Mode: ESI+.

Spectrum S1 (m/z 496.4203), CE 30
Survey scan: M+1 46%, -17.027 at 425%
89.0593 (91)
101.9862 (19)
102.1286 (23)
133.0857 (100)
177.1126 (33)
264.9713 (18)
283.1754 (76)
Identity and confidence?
Likely formula C26H54O7 ([M+NH4]+, ion C26H58NO7+). RT = 21.2 min.
Peaks:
- m/z 283.1754 C12H27O7+
Ranked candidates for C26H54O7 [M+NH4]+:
- 3,6,9,12,15,18-Hexaoxadotriacontan-1-ol, CCCCCCCCCCCCCCOCCOCCOCCOCCOCCOCCO (0.30)
- CCCCCCCCCCCCC(C)OCCOCCOCCOCCOCCOCCO (in silico) (0.07)
- not listed (0.63)

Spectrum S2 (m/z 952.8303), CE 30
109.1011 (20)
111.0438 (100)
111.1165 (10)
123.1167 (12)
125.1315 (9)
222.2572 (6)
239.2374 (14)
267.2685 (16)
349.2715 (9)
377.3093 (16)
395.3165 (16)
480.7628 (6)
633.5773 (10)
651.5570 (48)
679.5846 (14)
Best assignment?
Tentative composition C61H110NO6+. A better scan would help confirm this. RT = 21.2 min.
Peaks:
- m/z 109.1011 C8H13+
- m/z 111.0438 C6H7O2+
- m/z 111.1165 C8H15+
- m/z 123.1167 C9H15+
- m/z 125.1315 C9H17+
- m/z 239.2374 C16H31O+
- m/z 267.2685 C18H35O+
- m/z 395.3165 C27H41NO+•
- m/z 651.5570 C43H73NO3+•
- m/z 679.5846 C42H79O6+

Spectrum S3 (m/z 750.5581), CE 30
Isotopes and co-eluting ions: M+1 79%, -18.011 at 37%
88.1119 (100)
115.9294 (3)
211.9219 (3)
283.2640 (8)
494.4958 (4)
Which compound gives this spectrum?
By mass alone: 88.1119 C5H14N+. Candidate ion formulas, none certain: C47H77NO4P+ 0.14. RT = 21.2 min

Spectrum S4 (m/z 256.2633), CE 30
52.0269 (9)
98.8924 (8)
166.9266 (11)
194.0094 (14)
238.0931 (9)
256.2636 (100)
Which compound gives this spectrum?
Tentative composition C16H34NO+. May be an in-source fragment. RT = 21.2 min

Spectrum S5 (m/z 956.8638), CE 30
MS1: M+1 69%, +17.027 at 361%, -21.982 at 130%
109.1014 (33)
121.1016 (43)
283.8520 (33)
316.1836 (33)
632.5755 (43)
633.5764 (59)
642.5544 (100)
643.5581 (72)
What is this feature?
Composition C61H114NO6+; not identified further. RT = 21.2 min

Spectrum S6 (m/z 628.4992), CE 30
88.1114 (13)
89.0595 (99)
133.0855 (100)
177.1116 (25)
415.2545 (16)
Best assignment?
[M+NH4]+ of C32H66O10; a weak lead is CCCCCCCCCCCCCCOCCOCCOCCOCCOCCOCCOCCOCCOCCO or something close to it. Likely class: Organooxygen compounds. RT = 21.2 min.
Peaks:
- m/z 89.0595 C4H9O2+
- m/z 133.0855 C6H13O3+
- m/z 177.1116 C8H17O4+
Ranked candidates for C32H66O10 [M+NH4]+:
- CCCCCCCCCCCCCCOCCOCCOCCOCCOCCOCCOCCOCCOCCO (0.66)
- not listed (0.34)

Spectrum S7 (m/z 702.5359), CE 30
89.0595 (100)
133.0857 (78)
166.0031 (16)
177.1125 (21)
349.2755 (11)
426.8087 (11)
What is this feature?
Likely formula C35H72O12 ([M+NH4]+, ion C35H76NO12+). Likely class: Organooxygen compounds. RT = 21.2 min.
Peaks:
- m/z 89.0595 C4H9O2+
- m/z 133.0857 C6H13O3+
- m/z 177.1125 C8H17O4+
- m/z 349.2755 C25H35N+•
Ranked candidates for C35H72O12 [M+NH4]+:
- CCCCCCCCCCCCCOCCOCCOCCOCCOCCOCCOCCOCCOCCOCCOCCO (0.46)
- CC(C)CCCCCCCCCCOCCOCCOCCOCCOCCOCCOCCOCCOCCOCCOCCO (0.04)
- not listed (0.50)

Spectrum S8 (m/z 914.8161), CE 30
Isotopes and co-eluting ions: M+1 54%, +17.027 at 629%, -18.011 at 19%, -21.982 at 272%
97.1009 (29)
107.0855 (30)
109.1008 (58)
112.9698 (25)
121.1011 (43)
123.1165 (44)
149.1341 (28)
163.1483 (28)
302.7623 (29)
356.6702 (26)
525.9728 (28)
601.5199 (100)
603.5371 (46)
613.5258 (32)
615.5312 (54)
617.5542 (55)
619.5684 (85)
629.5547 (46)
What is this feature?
Composition C58H108NO6+; not identified further. RT = 21.2 min

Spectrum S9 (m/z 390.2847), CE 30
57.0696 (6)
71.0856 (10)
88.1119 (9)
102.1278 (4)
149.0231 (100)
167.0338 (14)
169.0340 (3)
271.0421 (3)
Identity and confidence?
By mass alone: 88.1119 C5H14N+, 71.0856 C5H11+, 57.0696 C4H9+. RT = 21.2 min

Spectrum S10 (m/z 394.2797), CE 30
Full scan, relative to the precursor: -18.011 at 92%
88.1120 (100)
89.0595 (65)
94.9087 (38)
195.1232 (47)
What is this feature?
Tentative composition C19H40NO7+. RT = 21.2 min.
Peaks:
- m/z 88.1120 C5H14N+
- m/z 89.0595 C4H9O2+
- m/z 195.1232 C8H19O5+

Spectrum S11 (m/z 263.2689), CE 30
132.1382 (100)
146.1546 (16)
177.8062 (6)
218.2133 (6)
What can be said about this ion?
Tentative composition C14H35N2O2+. A better scan would help confirm this. RT = 21.2 min.
Peaks:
- m/z 132.1382 C7H18NO+
- m/z 146.1546 C8H20NO+

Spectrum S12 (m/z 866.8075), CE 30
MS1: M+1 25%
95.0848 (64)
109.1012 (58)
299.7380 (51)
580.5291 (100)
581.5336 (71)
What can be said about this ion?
Composition C54H106NO6+; not identified further. Likely class: Glycerolipids. What was isolated is the M+2 isotope of that ion. RT = 21.3 min

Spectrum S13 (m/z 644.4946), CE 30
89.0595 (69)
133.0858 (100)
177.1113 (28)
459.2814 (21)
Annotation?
Likely formula C32H66O11 ([M+NH4]+, ion C32H70NO11+). Likely class: Organooxygen compounds. RT = 21.2 min.
Peaks:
- m/z 89.0595 C4H9O2+
- m/z 133.0858 C6H13O3+
- m/z 177.1113 C8H17O4+
Ranked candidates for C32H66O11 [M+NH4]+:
- CCCCCCCCCCCCOCCOCCOCCOCCOCCOCCOCCOCCOCCOCCO (0.37)
- CC(C)CC(C)CC(CC(C)C)OCCOCCOCCOCCOCCOCCOCCOCCOCCOCCO (0.06)
- CCCCCCCCCCC(C)OCCOCCOCCOCCOCCOCCOCCOCCOCCOCCO (in silico) (0.04)
- not listed (0.53)

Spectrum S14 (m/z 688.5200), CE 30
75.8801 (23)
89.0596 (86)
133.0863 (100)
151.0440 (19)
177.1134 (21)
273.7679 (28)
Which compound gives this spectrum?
[M+NH4]+ of C34H70O12; a weak lead is CCCCCCCCCCCCOCCOCCOCCOCCOCCOCCOCCOCCOCCOCCOCCO or something close to it. Likely class: Organooxygen compounds. RT = 21.2 min.
Peaks:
- m/z 89.0596 C4H9O2+
- m/z 133.0863 C6H13O3+
Ranked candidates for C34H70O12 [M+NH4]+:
- CCCCCCCCCCCCOCCOCCOCCOCCOCCOCCOCCOCCOCCOCCOCCO (0.66)
- not listed (0.34)

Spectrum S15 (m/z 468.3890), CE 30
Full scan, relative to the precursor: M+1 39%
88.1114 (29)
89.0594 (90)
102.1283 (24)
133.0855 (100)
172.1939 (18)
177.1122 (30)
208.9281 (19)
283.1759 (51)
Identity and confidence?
Tentative composition C24H54NO7+. Likely class: Organooxygen compounds. RT = 21.3 min

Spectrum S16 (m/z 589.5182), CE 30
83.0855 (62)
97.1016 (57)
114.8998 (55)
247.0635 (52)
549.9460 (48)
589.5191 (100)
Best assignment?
Tentative composition C38H69O4+. RT = 21.3 min

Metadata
Sample origin: Caenorhabditis elegans
Acquired on: Thermo Orbitrap ID-X Tribrid
Sample: material: whole worms (day 1 adults); genotype: osm-8(dr170) mutant; method: positive mode lipidomics, C18; medium: NGM plates with OP50, 51 mM NaCl; time: day 1 adult; sample source: C.Elegans tissue
Title: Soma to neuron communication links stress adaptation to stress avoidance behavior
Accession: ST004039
